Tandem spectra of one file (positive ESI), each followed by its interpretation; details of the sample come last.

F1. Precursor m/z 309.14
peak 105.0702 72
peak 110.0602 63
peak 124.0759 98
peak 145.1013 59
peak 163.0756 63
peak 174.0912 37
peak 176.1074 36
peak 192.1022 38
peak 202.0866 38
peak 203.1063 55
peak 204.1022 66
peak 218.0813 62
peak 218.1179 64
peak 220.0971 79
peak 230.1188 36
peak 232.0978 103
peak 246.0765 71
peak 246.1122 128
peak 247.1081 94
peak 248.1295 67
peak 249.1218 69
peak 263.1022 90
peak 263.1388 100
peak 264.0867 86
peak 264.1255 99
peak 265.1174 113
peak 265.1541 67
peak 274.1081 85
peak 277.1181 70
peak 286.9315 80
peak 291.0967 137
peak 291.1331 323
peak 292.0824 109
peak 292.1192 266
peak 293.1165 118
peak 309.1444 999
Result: Likely calcium adduct ion: CaC12H29O4S+. (p = 0.65). Retention 2.3 min.

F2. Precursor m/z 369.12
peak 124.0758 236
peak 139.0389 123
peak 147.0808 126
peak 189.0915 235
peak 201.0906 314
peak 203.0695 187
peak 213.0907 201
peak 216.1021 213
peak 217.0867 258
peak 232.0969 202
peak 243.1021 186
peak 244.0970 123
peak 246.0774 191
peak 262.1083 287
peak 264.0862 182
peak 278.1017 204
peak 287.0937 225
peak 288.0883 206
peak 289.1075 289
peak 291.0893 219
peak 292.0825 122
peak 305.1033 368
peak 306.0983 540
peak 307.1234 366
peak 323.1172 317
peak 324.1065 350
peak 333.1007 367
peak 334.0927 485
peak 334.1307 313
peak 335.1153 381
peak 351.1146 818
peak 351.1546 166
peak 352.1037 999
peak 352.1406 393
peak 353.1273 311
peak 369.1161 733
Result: Reads as metal adduct ion. (p = 0.52). Retention 2.3 min.

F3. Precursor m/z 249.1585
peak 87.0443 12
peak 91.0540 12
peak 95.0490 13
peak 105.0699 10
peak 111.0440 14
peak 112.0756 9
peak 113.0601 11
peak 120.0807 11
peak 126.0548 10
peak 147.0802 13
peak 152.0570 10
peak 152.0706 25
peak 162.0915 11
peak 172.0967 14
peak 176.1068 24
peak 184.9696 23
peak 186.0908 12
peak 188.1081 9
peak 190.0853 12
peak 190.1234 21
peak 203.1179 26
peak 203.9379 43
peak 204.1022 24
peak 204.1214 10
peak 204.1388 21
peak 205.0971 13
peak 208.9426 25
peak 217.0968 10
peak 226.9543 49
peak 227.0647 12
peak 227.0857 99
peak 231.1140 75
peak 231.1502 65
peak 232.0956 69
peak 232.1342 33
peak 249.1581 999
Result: Low-mass fragments fit 120.0807 C8H10N+, 105.0699 C8H9+, 91.0540 C7H7+, 87.0443 C4H7O2+. Retention 2.3 min.

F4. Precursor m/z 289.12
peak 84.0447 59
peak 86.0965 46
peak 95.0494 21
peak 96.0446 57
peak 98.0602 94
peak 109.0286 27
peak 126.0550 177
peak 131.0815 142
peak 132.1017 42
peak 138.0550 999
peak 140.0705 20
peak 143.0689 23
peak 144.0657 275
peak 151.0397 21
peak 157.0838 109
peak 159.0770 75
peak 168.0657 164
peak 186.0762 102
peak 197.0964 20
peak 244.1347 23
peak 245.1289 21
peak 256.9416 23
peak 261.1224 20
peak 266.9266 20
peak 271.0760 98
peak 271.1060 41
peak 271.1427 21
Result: Low-mass fragments fit 144.0657 C6H10NO3+, 84.0447 C4H6NO+. Retention 2.3 min.

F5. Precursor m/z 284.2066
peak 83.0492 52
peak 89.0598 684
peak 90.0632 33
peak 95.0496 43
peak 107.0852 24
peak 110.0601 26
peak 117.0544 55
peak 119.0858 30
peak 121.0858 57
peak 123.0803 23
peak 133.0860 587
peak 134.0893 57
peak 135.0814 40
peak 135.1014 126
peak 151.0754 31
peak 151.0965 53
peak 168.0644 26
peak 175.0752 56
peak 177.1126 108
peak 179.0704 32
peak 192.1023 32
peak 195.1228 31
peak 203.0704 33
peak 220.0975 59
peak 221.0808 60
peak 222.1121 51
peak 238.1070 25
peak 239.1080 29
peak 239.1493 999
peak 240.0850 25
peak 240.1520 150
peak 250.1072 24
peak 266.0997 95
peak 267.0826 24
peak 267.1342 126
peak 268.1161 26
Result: Low-mass fragments fit 135.1014 C6H15O3+, 121.0858 C5H13O3+. Retention 2.3 min.

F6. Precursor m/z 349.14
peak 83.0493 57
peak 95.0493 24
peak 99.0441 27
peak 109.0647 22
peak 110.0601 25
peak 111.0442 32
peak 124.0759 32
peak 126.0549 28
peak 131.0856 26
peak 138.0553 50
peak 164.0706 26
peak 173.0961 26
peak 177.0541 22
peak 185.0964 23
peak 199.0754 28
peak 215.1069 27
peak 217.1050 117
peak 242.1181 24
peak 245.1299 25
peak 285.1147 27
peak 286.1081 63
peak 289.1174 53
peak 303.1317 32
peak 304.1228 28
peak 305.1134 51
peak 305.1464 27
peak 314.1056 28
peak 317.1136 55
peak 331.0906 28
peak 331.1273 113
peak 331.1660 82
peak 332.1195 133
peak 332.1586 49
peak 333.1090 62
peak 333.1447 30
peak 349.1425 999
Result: Low-mass fragments fit 131.0856 C10H11+. Retention 2.3 min.

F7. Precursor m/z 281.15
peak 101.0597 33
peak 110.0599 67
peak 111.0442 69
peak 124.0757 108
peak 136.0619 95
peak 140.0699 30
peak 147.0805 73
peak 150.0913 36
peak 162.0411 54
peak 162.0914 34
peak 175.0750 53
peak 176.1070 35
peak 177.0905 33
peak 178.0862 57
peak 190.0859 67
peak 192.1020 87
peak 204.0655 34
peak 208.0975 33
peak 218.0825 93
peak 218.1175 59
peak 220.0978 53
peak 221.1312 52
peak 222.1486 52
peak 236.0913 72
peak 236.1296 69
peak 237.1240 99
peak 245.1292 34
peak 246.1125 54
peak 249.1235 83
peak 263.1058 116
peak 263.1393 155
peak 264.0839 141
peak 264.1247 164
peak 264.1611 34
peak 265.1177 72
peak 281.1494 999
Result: Unassigned. Retention 2.3 min.

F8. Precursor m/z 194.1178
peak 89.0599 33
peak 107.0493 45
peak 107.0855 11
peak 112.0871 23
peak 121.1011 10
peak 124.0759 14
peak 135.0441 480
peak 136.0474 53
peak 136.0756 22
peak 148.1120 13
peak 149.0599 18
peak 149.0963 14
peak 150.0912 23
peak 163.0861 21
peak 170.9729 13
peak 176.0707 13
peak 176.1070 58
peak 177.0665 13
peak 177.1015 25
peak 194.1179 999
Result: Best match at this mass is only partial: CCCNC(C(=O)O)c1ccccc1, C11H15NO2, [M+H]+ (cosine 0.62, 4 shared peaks). Low-mass fragments fit 89.0599 C4H9O2+. Retention 2.3 min.

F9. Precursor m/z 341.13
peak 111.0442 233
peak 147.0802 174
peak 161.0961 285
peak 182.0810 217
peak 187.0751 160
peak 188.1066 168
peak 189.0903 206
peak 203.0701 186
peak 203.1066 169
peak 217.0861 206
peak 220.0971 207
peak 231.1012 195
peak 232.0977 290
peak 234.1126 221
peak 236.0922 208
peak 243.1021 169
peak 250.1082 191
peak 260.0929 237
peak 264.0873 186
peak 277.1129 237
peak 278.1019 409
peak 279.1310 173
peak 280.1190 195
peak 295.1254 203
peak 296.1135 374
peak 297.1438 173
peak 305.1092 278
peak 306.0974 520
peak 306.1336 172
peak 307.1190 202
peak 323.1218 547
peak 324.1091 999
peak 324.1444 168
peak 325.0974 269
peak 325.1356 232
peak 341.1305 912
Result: Reads as metal adduct ion. (p = 0.65). Retention 2.3 min.

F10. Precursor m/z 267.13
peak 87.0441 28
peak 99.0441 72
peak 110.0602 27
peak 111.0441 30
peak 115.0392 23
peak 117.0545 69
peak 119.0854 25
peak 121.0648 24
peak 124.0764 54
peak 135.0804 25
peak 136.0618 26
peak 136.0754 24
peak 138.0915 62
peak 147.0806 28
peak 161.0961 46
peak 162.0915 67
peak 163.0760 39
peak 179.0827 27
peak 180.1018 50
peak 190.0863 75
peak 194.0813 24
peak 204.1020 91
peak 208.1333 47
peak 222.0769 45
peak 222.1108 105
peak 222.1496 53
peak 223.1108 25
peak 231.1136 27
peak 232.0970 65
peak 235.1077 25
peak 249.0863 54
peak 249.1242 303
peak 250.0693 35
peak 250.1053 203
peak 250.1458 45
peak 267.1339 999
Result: Likely calcium adduct ion: CaC10H27O3S+. (p = 0.57). Retention 2.3 min.

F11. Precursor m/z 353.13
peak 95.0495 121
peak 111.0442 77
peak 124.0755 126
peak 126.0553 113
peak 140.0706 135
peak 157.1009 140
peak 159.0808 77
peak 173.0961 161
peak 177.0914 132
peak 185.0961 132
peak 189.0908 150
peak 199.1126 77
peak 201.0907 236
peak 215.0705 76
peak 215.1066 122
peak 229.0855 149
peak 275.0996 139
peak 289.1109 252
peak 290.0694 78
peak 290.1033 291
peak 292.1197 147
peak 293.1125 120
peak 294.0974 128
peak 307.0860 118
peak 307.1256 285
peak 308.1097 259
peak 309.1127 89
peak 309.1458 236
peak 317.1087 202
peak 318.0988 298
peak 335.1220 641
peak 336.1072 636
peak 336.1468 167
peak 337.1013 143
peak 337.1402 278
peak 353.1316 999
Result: Low-mass fragments fit 157.1009 C12H13+. Retention 2.3 min.

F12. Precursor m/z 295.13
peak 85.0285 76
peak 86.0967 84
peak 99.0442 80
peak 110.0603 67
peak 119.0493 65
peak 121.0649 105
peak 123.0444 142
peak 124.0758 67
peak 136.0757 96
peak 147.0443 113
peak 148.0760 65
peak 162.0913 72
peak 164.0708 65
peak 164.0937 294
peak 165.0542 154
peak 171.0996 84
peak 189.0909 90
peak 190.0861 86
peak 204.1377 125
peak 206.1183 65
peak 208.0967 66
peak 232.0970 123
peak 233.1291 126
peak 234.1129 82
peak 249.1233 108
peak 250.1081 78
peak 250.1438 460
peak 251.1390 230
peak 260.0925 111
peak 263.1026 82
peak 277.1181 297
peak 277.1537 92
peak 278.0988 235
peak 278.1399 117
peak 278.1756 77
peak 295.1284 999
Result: Low-mass fragments fit 86.0967 C5H12N+, 85.0285 C4H5O2+. Often a marker: 86.0967 (leucine or isoleucine immonium); isomers are possible. Retention 2.3 min.

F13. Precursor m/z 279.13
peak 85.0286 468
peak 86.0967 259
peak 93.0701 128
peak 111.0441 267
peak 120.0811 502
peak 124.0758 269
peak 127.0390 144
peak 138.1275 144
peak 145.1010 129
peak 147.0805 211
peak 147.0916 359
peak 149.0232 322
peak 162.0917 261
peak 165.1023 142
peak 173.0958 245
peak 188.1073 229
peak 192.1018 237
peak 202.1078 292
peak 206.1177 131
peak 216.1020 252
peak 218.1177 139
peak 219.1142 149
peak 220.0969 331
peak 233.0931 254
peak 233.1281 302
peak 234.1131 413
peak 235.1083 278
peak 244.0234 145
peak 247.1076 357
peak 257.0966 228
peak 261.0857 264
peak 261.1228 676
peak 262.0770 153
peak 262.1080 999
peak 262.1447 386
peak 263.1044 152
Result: Low-mass fragments fit 138.1275 C9H16N+, 120.0811 C8H10N+, 93.0701 C7H9+, 86.0967 C5H12N+, 85.0286 C4H5O2+. Often a marker: 120.0811 (phenylalanine immonium), 86.0967 (leucine or isoleucine immonium); isomers are possible. Retention 2.4 min.

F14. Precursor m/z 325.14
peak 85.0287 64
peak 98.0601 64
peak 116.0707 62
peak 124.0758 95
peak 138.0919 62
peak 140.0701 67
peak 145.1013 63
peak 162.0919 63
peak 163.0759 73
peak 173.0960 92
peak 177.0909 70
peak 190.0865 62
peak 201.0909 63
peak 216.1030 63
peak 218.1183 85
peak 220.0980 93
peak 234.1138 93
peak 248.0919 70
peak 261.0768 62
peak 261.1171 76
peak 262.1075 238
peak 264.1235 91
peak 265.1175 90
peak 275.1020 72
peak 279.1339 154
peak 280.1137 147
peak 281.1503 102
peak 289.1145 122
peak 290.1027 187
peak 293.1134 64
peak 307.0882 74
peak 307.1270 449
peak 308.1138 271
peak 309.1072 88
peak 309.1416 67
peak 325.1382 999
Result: Low-mass fragments fit 145.1013 C11H13+, 116.0707 C5H10NO2+, 85.0287 C4H5O2+. Retention 2.4 min.

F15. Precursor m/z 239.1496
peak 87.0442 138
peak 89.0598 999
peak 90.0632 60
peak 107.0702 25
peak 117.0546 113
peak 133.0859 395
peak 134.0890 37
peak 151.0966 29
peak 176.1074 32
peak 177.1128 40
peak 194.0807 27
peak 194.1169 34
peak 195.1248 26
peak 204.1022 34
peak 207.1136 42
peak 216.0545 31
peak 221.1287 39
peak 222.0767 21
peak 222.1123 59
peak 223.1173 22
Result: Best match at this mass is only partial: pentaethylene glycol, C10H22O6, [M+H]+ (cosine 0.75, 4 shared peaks). Low-mass fragments fit 89.0598 C4H9O2+. Often a marker: 89.0598 (polyethylene glycol unit); isomers are possible. Retention 2.4 min.

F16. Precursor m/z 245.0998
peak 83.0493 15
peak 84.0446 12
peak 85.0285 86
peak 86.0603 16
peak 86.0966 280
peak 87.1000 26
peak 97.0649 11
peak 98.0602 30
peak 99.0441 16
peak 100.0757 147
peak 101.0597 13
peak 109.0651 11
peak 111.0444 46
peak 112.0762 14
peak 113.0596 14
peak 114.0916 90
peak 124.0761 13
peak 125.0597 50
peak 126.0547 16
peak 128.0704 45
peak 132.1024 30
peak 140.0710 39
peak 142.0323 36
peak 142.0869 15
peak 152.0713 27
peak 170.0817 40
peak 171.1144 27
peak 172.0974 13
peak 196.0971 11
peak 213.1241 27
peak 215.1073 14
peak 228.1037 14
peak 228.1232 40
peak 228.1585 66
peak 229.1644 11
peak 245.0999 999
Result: Low-mass fragments fit 86.0966 C5H12N+, 86.0603 C4H8NO+. Often a marker: 86.0966 (leucine or isoleucine immonium); isomers are possible. Retention 2.4 min.

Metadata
Source given for the study: environmental samples
Acquired on: Q Exactive
Preparation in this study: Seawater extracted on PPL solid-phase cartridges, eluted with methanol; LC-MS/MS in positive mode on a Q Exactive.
Sample metadata: material: seawater dissolved organic matter; method: positive mode; extract: PPL solid-phase extraction
Data set: Marine DOM Hawaii K-Bay Survey
Accession: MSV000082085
